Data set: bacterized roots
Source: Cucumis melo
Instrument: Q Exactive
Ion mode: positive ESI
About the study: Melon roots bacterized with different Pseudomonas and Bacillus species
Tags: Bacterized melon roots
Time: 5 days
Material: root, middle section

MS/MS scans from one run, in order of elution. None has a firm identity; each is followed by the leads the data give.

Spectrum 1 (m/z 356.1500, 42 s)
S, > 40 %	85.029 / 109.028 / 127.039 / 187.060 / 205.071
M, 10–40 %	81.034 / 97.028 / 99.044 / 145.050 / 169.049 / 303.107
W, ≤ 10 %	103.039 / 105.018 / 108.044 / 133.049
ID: Fragments with one fitting formula: 127.039 C6H7O3+, 109.028 C6H5O2+, 105.018 C3H5O4+, 99.044 C5H7O2+, 97.028 C5H5O2+, 85.029 C4H5O2+, 81.034 C5H5O+. Formula: undetermined. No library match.

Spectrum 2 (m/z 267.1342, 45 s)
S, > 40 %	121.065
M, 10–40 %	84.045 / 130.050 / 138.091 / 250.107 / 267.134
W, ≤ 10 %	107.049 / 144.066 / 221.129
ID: [M+H]+ of C13H18N2O4, probably gamma-glutamyltyramine, NC(CCC(=O)NCCc1ccc(O)cc1)C(=O)O. Class: Carboxylic acids and derivatives.
Assigned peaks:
  84.045 = C4H6NO+
  107.049 = C7H7O+ hydroxybenzyl
  121.065 = C8H9O+
  130.050 = C5H8NO3+
  138.091 = C8H12NO+
  144.066 = C6H10NO3+
  221.129 = C12H17N2O2+ (loss of CH2O2)
  250.107 = C13H16NO4+ (loss of NH3)
  267.134 = precursor
Ranked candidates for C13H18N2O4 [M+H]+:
  gamma-glutamyltyramine, NC(CCC(=O)NCCc1ccc(O)cc1)C(=O)O: 72%
  NC(=O)CCC(NCCc1ccc(O)cc1)C(=O)O: 3%
  not listed: 25%

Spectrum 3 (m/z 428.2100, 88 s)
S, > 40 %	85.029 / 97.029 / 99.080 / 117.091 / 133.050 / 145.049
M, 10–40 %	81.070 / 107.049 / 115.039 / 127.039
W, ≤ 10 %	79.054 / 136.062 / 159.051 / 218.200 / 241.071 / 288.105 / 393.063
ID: Fragments with one fitting formula: 133.050 C5H9O4+, 127.039 C6H7O3+, 117.091 C6H13O2+, 115.039 C5H7O3+, 107.049 C7H7O+, 99.080 C6H11O+, 97.029 C5H5O2+, 85.029 C4H5O2+, 81.070 C6H9+. Formula: undetermined. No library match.

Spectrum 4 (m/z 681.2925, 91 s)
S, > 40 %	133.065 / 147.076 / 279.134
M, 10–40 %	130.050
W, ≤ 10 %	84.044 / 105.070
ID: Fragments with one fitting formula: 147.076 C5H11N2O3+, 130.050 C5H8NO3+. Formula candidates: C25H49N2O19+ (score 0.21, explains 91%). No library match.

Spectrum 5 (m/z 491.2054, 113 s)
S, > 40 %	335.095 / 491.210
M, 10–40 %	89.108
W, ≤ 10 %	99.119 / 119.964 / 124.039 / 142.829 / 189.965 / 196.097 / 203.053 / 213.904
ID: Fragments with one fitting formula: 124.039 C6H6NO2+, 89.108 C4H13N2+. Formula: undetermined. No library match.

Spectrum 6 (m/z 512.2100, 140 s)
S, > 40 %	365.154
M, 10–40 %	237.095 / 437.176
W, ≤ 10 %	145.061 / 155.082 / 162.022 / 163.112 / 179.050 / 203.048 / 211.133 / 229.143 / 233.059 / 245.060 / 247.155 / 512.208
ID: Ion C23H34N3O8S+, likely [M+H]+ of C23H33N3O8S; structure open. Class: Carboxylic acids and derivatives.
Assigned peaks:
  155.082 = C7H11N2O2+
  163.112 = C11H15O+
  211.133 = C12H19O3+
  237.095 = C13H17O2S+
  365.154 = C18H25N2O4S+
  437.176 = C21H29N2O6S+ (loss of C2H5NO2)
  512.208 = precursor
Ranked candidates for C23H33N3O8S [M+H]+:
  CCCC(SCC(NC(=O)CCC(N)C(=O)O)C(=O)NCC(=O)O)C1(C)OC(=O)C2=C1CCC=C2: 15%
  CC(C)(C)c1ccc(C(CC(=O)O)SCC(NC(=O)CCC(N)C(=O)O)C(=O)NCC(=O)O)cc1 (in silico): 5%
  not listed: 80%

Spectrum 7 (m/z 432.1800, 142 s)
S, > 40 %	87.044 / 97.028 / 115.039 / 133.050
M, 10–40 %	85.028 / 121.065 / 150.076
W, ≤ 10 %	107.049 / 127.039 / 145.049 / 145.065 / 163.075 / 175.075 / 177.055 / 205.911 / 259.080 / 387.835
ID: Fragments with one fitting formula: 127.039 C6H7O3+, 115.039 C5H7O3+, 97.028 C5H5O2+, 87.044 C4H7O2+, 85.028 C4H5O2+. Formula candidates: C26H26NO5+ (score 0.41, explains 91%); C18H30N3O7S+ (score 0.35, explains 94%). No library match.

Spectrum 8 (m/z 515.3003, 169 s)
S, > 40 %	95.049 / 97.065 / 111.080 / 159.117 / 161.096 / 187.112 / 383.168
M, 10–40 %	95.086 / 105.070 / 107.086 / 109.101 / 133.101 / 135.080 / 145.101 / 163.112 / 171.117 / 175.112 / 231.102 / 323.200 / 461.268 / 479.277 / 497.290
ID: Tentatively Cucurbitacin I, CC(C)(O)C=CC(=O)C(C)(O)C1C(O)CC2(C)C3CC=C4C(C=C(O)C(=O)C4(C)C)C3(C)C(=O)CC12C or a related isomer (C30H42O7, [M+H]+). Class: Steroids and steroid derivatives.
Assigned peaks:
  95.049 = C6H7O+
  95.086 = C7H11+
  97.065 = C6H9O+
  105.070 = C8H9+
  107.086 = C8H11+
  109.101 = C8H13+
  111.080 = C7H11O+
  133.101 = C10H13+
  135.080 = C9H11O+
  145.101 = C11H13+
  159.117 = C12H15+
  161.096 = C11H13O+
  163.112 = C11H15O+
  171.117 = C13H15+
  175.112 = C12H15O+
  187.112 = C13H15O+
  231.102 = C14H15O3+
  323.200 = C22H27O2+
  461.268 = C30H37O4+ (loss of 3 H2O)
  497.290 = C30H41O6+ (loss of H2O)
Ranked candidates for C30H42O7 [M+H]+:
  Cucurbitacin I, CC(C)(O)C=CC(=O)C(C)(O)C1C(O)CC2(C)C3CC=C4C(C=C(O)C(=O)C4(C)C)C3(C)C(=O)CC12C: 22%
  not listed: 78%
